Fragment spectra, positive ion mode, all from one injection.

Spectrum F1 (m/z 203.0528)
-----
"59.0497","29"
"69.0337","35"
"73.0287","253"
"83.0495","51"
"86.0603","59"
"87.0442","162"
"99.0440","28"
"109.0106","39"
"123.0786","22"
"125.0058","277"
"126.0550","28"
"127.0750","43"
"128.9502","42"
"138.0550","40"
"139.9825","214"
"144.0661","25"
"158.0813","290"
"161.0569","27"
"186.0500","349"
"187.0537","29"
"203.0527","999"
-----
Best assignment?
[M+H]+ of C12H10OS; probably Diphenylsulfoxide, [O-][S+](c1ccccc1)c1ccccc1 or a near isomer. Eluted at 142 s.

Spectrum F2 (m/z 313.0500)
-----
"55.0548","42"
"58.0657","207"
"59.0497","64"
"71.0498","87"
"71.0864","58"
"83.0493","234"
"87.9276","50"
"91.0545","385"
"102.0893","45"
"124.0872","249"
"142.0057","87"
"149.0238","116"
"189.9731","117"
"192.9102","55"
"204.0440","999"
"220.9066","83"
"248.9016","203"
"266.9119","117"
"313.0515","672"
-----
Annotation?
Low-mass fragments fit 91.0545 C7H7+, 71.0864 C5H11+, 71.0498 C4H7O+, 59.0497 C3H7O+, 58.0657 C3H8N+. Formula: undetermined. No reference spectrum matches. Eluted at 145 s.

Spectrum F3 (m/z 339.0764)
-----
"57.0338","19" (C3H5O+)
"58.0656","252" (C3H8N+)
"59.0497","40" (C3H7O+)
"71.0496","32" (C4H7O+)
"80.9482","27"
"83.0493","107" (C5H7O+)
"87.0443","130" (C4H7O2+)
"101.0595","25" (C5H9O2+)
"120.0447","38" (C7H6NO+)
"136.0391","75" (C7H6NO2+)
"148.0503","35" (C7H6N3O+)
"154.0614","168" (C6H8N3O2+)
"155.0688","241" (C6H9N3O2+•)
"156.0771","312" (C6H10N3O2+)
"184.0069","141" (C7H6NO3S+)
"198.0220","29" (C8H8NO3S+)
"234.2022","22"
"273.0977","112" (C13H13N4O3+)
"306.1487","452"
"307.1520","110"
"339.0765","999" (C13H15N4O5S+ (precursor))
-----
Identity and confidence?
The ion is C13H15N4O5S+. Likely class: Benzene and substituted derivatives. Confidence 0.95. Eluted at 147 s.

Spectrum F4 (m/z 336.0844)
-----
"66.9784","21" (CNaO2+)
"71.0492","31" (C4H7O+)
"80.9481","152"
"81.0699","27" (C6H9+)
"83.0494","51" (C5H7O+)
"87.0442","51" (C4H7O2+)
"91.9248","22"
"101.0598","30" (C5H9O2+)
"109.0651","26" (C7H9O+)
"127.0756","27" (C7H11O2+)
"138.0238","28"
"162.9217","27"
"177.1283","27"
"336.0846","999" (C17H15NNaO5+ (precursor))
-----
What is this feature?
Likely formula C17H15NO5 ([M+Na]+, ion C17H15NNaO5+). This ion alone may not settle the call. Confidence 0.89. Eluted at 160 s.

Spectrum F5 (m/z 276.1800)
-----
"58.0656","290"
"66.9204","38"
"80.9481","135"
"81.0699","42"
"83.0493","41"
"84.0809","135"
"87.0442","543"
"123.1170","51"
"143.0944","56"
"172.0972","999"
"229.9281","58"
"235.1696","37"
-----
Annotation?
Candidate ion formulas, none certain: C13H26NO5+, score 0.58. Under C13H26NO5+: assigned ions: 172.0972 C8H14NO3+, 123.1170 C9H15+, 87.0442 C4H7O2+, 84.0809 C5H10N+, 83.0493 C5H7O+, 81.0699 C6H9+, 58.0656 C3H8N+. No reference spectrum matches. Eluted at 162 s.

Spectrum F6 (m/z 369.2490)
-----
"57.0341","56" (C3H5O+)
"59.0498","327" (C3H7O+)
"67.0548","48" (C5H7+)
"69.0339","78" (C4H5O+)
"71.0495","236" (C4H7O+)
"81.0703","98" (C6H9+)
"83.0494","999" (C5H7O+)
"84.0812","70"
"85.0649","100" (C5H9O+)
"87.0441","210" (C4H7O2+)
"91.9238","45"
"91.9290","45"
"101.0599","85" (C5H9O2+)
"124.0871","608"
"127.0756","300" (C7H11O2+)
"129.0908","89" (C7H13O2+)
"141.0912","101" (C8H13O2+)
"159.1012","73" (C8H15O3+)
"238.9218","48"
"242.0757","50"
"327.1013","58"
"349.0108","47"
-----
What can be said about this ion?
Ion formula probably C17H37O8+. Confidence 0.58. Eluted at 165 s.
Candidates for C17H36O8 [M+H]+, with the chance of each: OCCCOCC(COCCCO)(COCCCO)COCCCO 13%; pentaerythritol propoxylate (5/4 PO/OH), CC(O)COCC(COCC(C)O)(COCC(C)O)COCC(C)O 13%; none of these 74%

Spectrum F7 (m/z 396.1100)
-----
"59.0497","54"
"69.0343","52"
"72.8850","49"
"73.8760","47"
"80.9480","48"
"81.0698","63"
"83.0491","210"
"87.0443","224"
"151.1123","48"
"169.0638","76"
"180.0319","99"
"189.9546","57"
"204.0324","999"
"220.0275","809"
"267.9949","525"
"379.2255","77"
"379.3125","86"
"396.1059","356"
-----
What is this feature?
Low-mass fragments fit 87.0443 C4H7O2+, 81.0698 C6H9+, 69.0343 C4H5O+, 59.0497 C3H7O+. Formula: undetermined. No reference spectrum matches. Eluted at 167 s.

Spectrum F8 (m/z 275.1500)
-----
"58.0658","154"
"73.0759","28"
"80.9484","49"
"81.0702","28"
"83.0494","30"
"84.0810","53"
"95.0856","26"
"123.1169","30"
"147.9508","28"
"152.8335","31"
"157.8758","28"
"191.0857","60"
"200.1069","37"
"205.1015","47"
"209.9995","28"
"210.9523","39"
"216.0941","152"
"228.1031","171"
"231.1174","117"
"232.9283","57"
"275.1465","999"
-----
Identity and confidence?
Neutral losses: C6H12O6 to 95.0856. Low-mass fragments fit 123.1169 C9H15+, 95.0856 C7H11+, 84.0810 C5H10N+, 81.0702 C6H9+, 73.0759 C3H9N2+, 58.0658 C3H8N+. Formula: undetermined. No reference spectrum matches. Eluted at 171 s.

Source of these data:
Species: Homo sapiens
Acquired on: Q Exactive
Method: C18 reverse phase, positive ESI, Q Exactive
Extract: ethanol-water (9:1)
Run type: standard
